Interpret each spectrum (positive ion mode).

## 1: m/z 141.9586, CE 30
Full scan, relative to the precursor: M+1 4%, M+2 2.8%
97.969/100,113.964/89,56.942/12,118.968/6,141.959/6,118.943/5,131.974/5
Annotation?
Likely inorganic or metal-containing ion. (p = 0.80). RT = 1.6 min

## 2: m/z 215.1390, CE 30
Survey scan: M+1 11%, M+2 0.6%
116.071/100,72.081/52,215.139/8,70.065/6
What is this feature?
Likely Valylproline, CC(C)C(N)C(=O)N1CCCC1C(=O)O or a close isomer (C10H18N2O3, [M+H]+). Class: Carboxylic acids and derivatives. (p = 0.77). RT = 1.6 min.
Fragment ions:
- 215.139: C10H19N2O3+ (precursor)
- 116.071: C5H10NO2+ (C5H9NO lost)
- 72.081: C4H10N+
- 70.065: C4H8N+
Candidates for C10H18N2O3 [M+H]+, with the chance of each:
- Valylproline, CC(C)C(N)C(=O)N1CCCC1C(=O)O (0.77)
- not listed (0.23)

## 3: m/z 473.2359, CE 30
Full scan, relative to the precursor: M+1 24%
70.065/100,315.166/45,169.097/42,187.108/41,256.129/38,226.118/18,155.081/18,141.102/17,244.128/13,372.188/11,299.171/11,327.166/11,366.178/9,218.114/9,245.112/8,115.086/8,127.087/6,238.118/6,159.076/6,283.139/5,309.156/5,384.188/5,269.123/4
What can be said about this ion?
Ion C19H33N6O8+, likely [M+H]+ of C19H32N6O8; structure open. Class: Polypeptides. (p = 0.78). RT = 1.6 min.
Fragment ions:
- 384.188: C16H26N5O6+ (C3H7NO2 lost)
- 372.188: C15H26N5O6+
- 327.166: C14H23N4O5+
- 315.166: C13H23N4O5+
- 309.156: C14H21N4O4+
- 256.129: C11H18N3O4+
- 244.128: C10H18N3O4+
- 238.118: C11H16N3O3+
- 226.118: C10H16N3O3+
- 218.114: C8H16N3O4+
- 187.108: C8H15N2O3+
- 169.097: C8H13N2O2+
- 159.076: C6H11N2O3+
- 155.081: C7H11N2O2+
- 141.102: C7H13N2O+
- 127.087: C6H11N2O+
- 115.086: C5H11N2O+
- 70.065: C4H8N+

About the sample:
Organism: Lacticaseibacillus casei
MS platform: Thermo Orbitrap Exploris 120
Method: positive ion mode, reversed phase
Dose: 1.5 mM
Medium: MRS
Material: bacterial cells
Treatment: hydrogen peroxide oxidative stress
Genotype: evolved strain
Time: 2 hours
Dataset: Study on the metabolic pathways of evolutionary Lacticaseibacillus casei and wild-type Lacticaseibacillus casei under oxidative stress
